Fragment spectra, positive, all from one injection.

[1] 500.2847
data = {59.049: (7, "C3H7O+"), 81.070: (7, "C6H9+"), 83.049: (9, "C5H7O+"), 88.921: 6, 91.054: (6, "C7H7+"), 93.070: (100, "C7H9+"), 95.049: (6, "C6H7O+"), 95.085: (7, "C7H11+"), 107.085: (26, "C8H11+"), 111.043: (8, "C6H7O2+"), 119.085: (9, "C9H11+"), 121.101: (76, "C9H13+"), 131.085: (7, "C10H11+"), 135.081: (24, "C9H11O+"), 137.059: (10, "C8H9O2+"), 147.080: (12, "C10H11O+"), 149.096: (36, "C10H13O+"), 167.071: (8, "C9H11O3+"), 192.077: (12, "C11H12O3+•"), 203.106: (10, "C13H15O2+"), 255.064: (12, "C15H11O4+"), 295.156: 8}
Result: Tentative composition C25H42NO9+. Estimated probability 0.64. Retention time: 591 s.

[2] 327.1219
data = {53.934: 5, 72.988: 6, 75.026: 14, 95.085: (6, "C7H11+"), 98.984: 83, 109.101: (6, "C8H13+"), 121.028: (70, "C7H5O2+"), 137.023: (100, "C7H5O3+ (loss of C12H14O2)"), 137.060: (85, "C8H9O2+ (loss of C11H10O3)"), 151.039: (8, "C8H7O3+ (loss of C11H12O2)"), 191.071: (9, "C11H11O3+ (loss of C8H8O2)"), 191.109: 6, 194.965: 6, 249.091: (28, "C17H13O2+ (loss of C2H6O3)"), 271.800: 6, 277.086: (30, "C18H13O3+ (loss of CH6O2)"), 278.090: 6, 299.128: (6, "C18H19O4+ (loss of CO)")}
Result: Tentative composition C19H19O5+. Estimated probability 0.58. Retention time: 592 s.

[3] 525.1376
data = {132.076: 6, 137.059: (10, "C8H9O2+"), 166.109: 7, 191.071: (7, "C11H11O3+"), 234.890: 6, 250.165: 7, 287.056: 43, 315.049: (100, "C16H11O7+"), 316.053: 8, 317.065: (9, "C16H13O7+"), 351.009: 6, 381.960: 6, 456.685: 7}
Result: C27H25O11+; most likely C27H24O11 as [M+H]+. No structure assigned. Estimated probability 0.74. Retention time: 595 s.
Structure candidates for C27H24O11 [M+H]+, most likely first: Palstatin, COc1cc(C2Oc3cc(-c4cc(=O)c5c(O)cc(O)cc5o4)cc(OC)c3OC2CO)cc(OC)c1O: 45%; COc1cc2c(c(-c3cc(=O)c4c(O)cc(O)cc4o3)c1)OC(c1cc(OC)c(O)c(OC)c1)C(CO)O2: 7%; none of these: 48%

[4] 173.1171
data = {57.070: (7, "C4H9+ (loss of C5H8O3)"), 67.054: (68, "C5H7+ (loss of C4H10O3)"), 71.896: 5, 78.882: 5, 81.069: (8, "C6H9+ (loss of C3H8O3)"), 82.082: 5, 95.086: (11, "C7H11+ (loss of C2H6O3)"), 105.033: 34, 109.101: (100, "C8H13+ (loss of CH2O2 + H2O)"), 111.044: (5, "C6H7O2+ (loss of C3H10O)"), 130.159: 43, 132.004: 21, 137.096: (8, "C9H13O+ (loss of 2 H2O)"), 145.065: 6, 150.014: 5, 155.071: 8, 159.911: 5}
Result: C9H17O3+; most likely C9H16O3 as [M+H]+. No structure assigned. A better scan would help confirm this. Estimated probability 0.90. Retention time: 597 s.
Structure candidates for C9H16O3 [M+H]+, most likely first: FA 9:1+1O, O=CCCCCCCCC(=O)O: 13%; none of these: 87%

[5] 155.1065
data = {57.070: 3, 67.054: (54, "C5H7+ (loss of C4H8O2)"), 69.070: 3, 72.937: 41, 81.070: (19, "C6H9+ (loss of C3H6O2)"), 85.028: 4, 93.070: (5, "C7H9+ (loss of C2H6O2)"), 95.049: (21, "C6H7O+ (loss of C3H8O)"), 95.085: (41, "C7H11+ (loss of C2H4O2)"), 97.064: 3, 109.101: (36, "C8H13+ (loss of CH2O2)"), 113.964: 100, 114.091: 29, 119.086: (4, "C9H11+ (loss of 2 H2O)"), 123.044: 5, 137.096: 3}
Result: C9H15O2+; most likely C9H14O2 as [M+H]+. No structure assigned. A better scan would help confirm this. Estimated probability 0.85. Retention time: 599 s.
Structure candidates for C9H14O2 [M+H]+, most likely first: 5-pent-1-enyloxolan-2-one, CCCC=CC1CCC(=O)O1: 13%; none of these: 87%

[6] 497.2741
data = {75.044: (4, "C3H7O2+"), 81.070: (5, "C6H9+"), 83.049: (14, "C5H7O+"), 91.054: (5, "C7H7+"), 93.070: (99, "C7H9+"), 95.086: 4, 107.085: (16, "C8H11+"), 111.044: (16, "C6H7O2+"), 119.086: (16, "C9H11+"), 121.101: (100, "C9H13+"), 131.086: (7, "C10H11+"), 137.023: (14, "C7H5O3+"), 137.059: (10, "C8H9O2+"), 149.096: (34, "C10H13O+"), 161.131: 4, 167.069: (5, "C9H11O3+"), 167.107: (14, "C10H15O2+"), 191.070: (4, "C11H11O3+"), 192.078: (22, "C11H12O3+•"), 203.106: (4, "C13H15O2+"), 295.153: (6, "C16H23O5+"), 467.466: 4}
Result: C26H41O9+; most likely C26H40O9 as [M+H]+. No structure assigned. Estimated probability 0.71. Retention time: 600 s.

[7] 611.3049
data = {69.033: 4, 75.044: (8, "C3H7O2+"), 79.054: (10, "C6H7+"), 83.049: (9, "C5H7O+"), 85.028: 4, 91.054: (9, "C7H7+"), 93.070: (95, "C7H9+"), 95.085: (11, "C7H11+"), 107.085: (12, "C8H11+"), 111.044: (12, "C6H7O2+"), 119.086: (13, "C9H11+"), 121.065: (8, "C8H9O+"), 121.101: (100, "C9H13+"), 131.085: (14, "C10H11+"), 135.080: (4, "C9H11O+"), 137.060: (11, "C8H9O2+"), 147.080: (4, "C10H11O+"), 149.096: (31, "C10H13O+"), 153.055: (11, "C8H9O3+"), 167.070: 4, 167.106: (13, "C10H15O2+"), 181.049: (8, "C9H9O4+")}
Result: Tentative composition C31H47O12+. Estimated probability 0.73. Retention time: 602 s.

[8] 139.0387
data = {56.965: 40, 65.039: (36, "C5H5+ (loss of C2H2O3)"), 81.070: 7, 93.033: (46, "C6H5O+ (loss of CH2O2)"), 93.070: 10, 97.015: 5, 97.065: 7, 98.961: 7, 111.044: (100, "C6H7O2+ (loss of CO)"), 112.047: 6, 121.101: 11, 139.039: (24, "precursor")}
Result: Tentatively 3,4-Dihydroxybenzaldehyde, O=Cc1ccc(O)c(O)c1 (C7H6O3, [M+H]+). Estimated probability 0.59. Retention time: 605 s.
Structure candidates for C7H6O3 [M+H]+, most likely first: 3,4-Dihydroxybenzaldehyde, O=Cc1ccc(O)c(O)c1: 59%; 2,3-Dihydroxybenzaldehyde, O=Cc1cccc(O)c1O: 6%; 2,5-Dihydroxybenzaldehyde, O=Cc1cc(O)ccc1O: 4%; none of these: 31%

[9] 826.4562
data = {79.054: (10, "C6H7+"), 83.049: (13, "C5H7O+"), 91.054: (10, "C7H7+"), 93.070: (100, "C7H9+"), 95.085: (13, "C7H11+"), 107.085: (17, "C8H11+"), 111.044: (20, "C6H7O2+"), 119.085: (22, "C9H11+"), 121.101: (92, "C9H13+"), 131.085: (11, "C10H11+"), 135.080: (15, "C9H11O+"), 137.060: (12, "C8H9O2+"), 147.080: (11, "C10H11O+"), 149.096: (48, "C10H13O+"), 161.096: (9, "C11H13O+"), 167.107: (22, "C10H15O2+"), 183.065: (10, "C9H11O4+"), 203.107: (14, "C13H15O2+"), 259.133: (11, "C16H19O3+"), 277.144: (10, "C16H21O4+"), 295.154: (24, "C16H23O5+"), 313.164: (24, "C16H25O6+")}
Result: Tentative composition C42H68NO15+. Estimated probability 0.58. Retention time: 607 s.
Structure candidates for C42H64O15 [M+NH4]+, most likely first: Bryostatin 10, COC(=O)C=C1CC2C=CC(C)(C)C3(O)CC(=CC(=O)OC)CC(CC(C(C)O)OC(=O)CC(O)CC4CC(OC(=O)C(C)(C)C)C(C)(C)C(O)(CC(C1)O2)O4)O3: 18%; CCC(C)C(=O)OC1CC2CC(O)CC(=O)OC(C(C)O)CC3CC(=CC(=O)OC)CC(O)(O3)C(C)(C)C=CC3CC(=CC(=O)OC)CC(CC(O)(O2)C1(C)C)O3: 7%; none of these: 75%

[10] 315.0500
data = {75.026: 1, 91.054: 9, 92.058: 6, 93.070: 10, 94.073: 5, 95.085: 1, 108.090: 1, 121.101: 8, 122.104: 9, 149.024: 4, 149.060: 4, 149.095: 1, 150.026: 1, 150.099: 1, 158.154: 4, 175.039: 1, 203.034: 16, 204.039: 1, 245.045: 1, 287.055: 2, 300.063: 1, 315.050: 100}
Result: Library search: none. No formula scored well. Small ions: 95.085 C7H11+, 93.070 C7H9+, 91.054 C7H7+. Often a marker: 91.054 (benzyl or tropylium); isomers are possible. Retention time: 612 s.

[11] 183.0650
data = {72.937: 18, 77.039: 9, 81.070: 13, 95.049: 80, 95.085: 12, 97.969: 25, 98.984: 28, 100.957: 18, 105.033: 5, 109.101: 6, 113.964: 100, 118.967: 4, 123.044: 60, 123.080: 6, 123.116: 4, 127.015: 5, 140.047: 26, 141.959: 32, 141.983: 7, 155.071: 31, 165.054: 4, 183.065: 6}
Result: C9H11O4+; most likely C9H10O4 as [M+H]+. No structure assigned. Much of the strong signal is not assigned to this ion. Retention time: 617 s.

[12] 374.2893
data = {72.044: (34, "C3H6NO+"), 75.026: 22, 78.933: 5, 81.070: (8, "C6H9+"), 88.039: (5, "C3H6NO2+"), 88.896: 5, 95.085: (9, "C7H11+"), 97.101: (6, "C7H13+"), 109.101: (6, "C8H13+"), 118.050: (100, "C4H8NO3+"), 183.197: 5, 280.263: (6, "C18H34NO+ (loss of C2H6O4)"), 308.257: (6, "C19H34NO2+ (loss of CH6O3)")}
Result: Tentative composition C20H40NO5+. Estimated probability 0.58. Retention time: 617 s.

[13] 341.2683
data = {75.026: 100, 81.070: (9, "C6H9+"), 86.883: 7, 89.059: 33, 93.865: 7, 95.086: (64, "C7H11+"), 107.085: (10, "C8H11+"), 113.096: (8, "C7H13O+"), 121.029: (14, "C7H5O2+"), 133.087: 10, 135.116: (9, "C10H15+"), 159.815: 9, 196.846: 9, 211.009: 8, 238.980: 9, 287.200: 10, 303.205: 8}
Result: Tentative composition C20H37O4+. Estimated probability 0.73. Retention time: 628 s.

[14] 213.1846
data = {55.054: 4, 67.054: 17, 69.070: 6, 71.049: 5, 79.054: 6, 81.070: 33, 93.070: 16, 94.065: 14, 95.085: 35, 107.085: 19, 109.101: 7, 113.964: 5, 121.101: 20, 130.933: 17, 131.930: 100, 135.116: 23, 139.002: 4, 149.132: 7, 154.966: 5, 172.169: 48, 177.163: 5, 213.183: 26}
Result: C13H25O2+; most likely C13H24O2 as [M+H]+. No structure assigned. Retention time: 631 s.

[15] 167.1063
data = {59.049: (6, "C3H7O+ (loss of C7H8O)"), 61.945: 4, 73.065: (19, "C4H9O+ (loss of C6H6O)"), 75.044: (6, "C3H7O2+ (loss of C7H8)"), 77.911: 4, 79.054: (5, "C6H7+ (loss of C4H8O2)"), 81.070: (9, "C6H9+ (loss of C4H6O2)"), 84.959: 36, 85.915: 5, 89.059: 11, 93.070: (100, "C7H9+ (loss of C3H6O2)"), 107.085: (10, "C8H11+ (loss of C2H4O2)"), 111.021: 39, 111.080: (20, "C7H11O+ (loss of C3H4O)"), 121.101: (85, "C9H13+ (loss of CH2O2)"), 124.956: 6, 125.964: 8, 139.052: 7, 149.096: (6, "C10H13O+ (loss of H2O)"), 167.108: (15, "precursor")}
Result: C10H15O2+; most likely C10H14O2 as [M+H]+. No structure assigned. Estimated probability 0.84. Retention time: 633 s.
Structure candidates for C10H14O2 [M+H]+, most likely first: Wine lactone, CC1=CC2OC(=O)C(C)C2CC1: 30%; CC1=CCC2C(C)C(=O)OCC12: 11%; 3,5-dimethyl-3a,6,7,7a-tetrahydro-3H-1-benzofuran-2-one, CC1=CC2C(CC1)OC(=O)C2C: 5%; none of these: 54%

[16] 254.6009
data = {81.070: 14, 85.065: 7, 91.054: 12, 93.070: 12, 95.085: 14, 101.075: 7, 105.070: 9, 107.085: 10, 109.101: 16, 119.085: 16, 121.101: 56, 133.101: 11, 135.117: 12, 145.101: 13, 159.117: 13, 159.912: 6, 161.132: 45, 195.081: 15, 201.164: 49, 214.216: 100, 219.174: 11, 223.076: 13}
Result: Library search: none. No formula scored well. Retention time: 636 s.

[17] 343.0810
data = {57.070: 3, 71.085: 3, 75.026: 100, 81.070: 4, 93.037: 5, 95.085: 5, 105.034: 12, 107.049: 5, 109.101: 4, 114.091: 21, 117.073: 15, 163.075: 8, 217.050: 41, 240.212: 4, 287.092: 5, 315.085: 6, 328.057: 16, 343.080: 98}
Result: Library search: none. No formula scored well. Small ions: 114.091 C6H12NO+, 95.085 C7H11+. Retention time: 637 s.

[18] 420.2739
data = {67.054: 2, 75.026: 5, 79.054: 2, 81.070: 2, 95.085: 1, 112.039: (7, "C5H6NO2+"), 122.023: (16, "C6H4NO2+"), 140.034: (62, "C6H6NO3+"), 149.024: (5, "C8H5O3+"), 149.045: (5, "C5H9O5+"), 171.137: 2, 248.949: 1, 420.274: (100, "precursor")}
Result: Tentative composition C24H38NO5+. Estimated probability 0.61. Retention time: 644 s.

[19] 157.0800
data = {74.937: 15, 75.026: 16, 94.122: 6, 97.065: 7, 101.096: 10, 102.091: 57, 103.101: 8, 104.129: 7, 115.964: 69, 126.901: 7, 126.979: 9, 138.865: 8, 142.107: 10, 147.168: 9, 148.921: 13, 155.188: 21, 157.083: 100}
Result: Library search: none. No formula scored well. Retention time: 656 s.

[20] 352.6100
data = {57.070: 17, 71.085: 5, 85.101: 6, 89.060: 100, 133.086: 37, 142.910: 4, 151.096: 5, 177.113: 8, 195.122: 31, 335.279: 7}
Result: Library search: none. No formula scored well. Small ions: 133.086 C6H13O3+, 89.060 C4H9O2+, 85.101 C6H13+, 57.070 C4H9+. Often a marker: 133.086 (polyethylene glycol unit), 89.060 (polyethylene glycol unit); isomers are possible. Retention time: 656 s.

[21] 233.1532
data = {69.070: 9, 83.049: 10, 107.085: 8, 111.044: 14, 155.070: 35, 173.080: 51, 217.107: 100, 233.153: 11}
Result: Composition C15H21O2+; not identified further. A better scan would help confirm this. Much of the strong signal is not assigned to this ion. Retention time: 657 s.

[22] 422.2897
data = {80.380: 2, 117.684: 4, 122.024: (12, "C6H4NO2+"), 138.332: 3, 140.034: (54, "C6H6NO3+"), 144.706: 3, 210.297: 4, 217.487: 3, 224.299: 3, 422.290: (100, "precursor")}
Result: Composition C24H40NO5+; not identified further. Class: Benzene and substituted derivatives. Estimated probability 1.00. Retention time: 662 s.
Structure candidates for C24H39NO5 [M+H]+, most likely first: 18-(4-nitrophenoxy)octadecanoic acid, O=C(O)CCCCCCCCCCCCCCCCCOc1ccc([N+](=O)[O-])cc1: 13%; none of these: 87%

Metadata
Listed for the study as a whole: Bacteria, Fungi
Instrument: Q Exactive Plus
Extract: 50% methanol soak
Material: wood shavings extract
Method: reverse phase LC-MS/MS, Q Exactive Plus
Data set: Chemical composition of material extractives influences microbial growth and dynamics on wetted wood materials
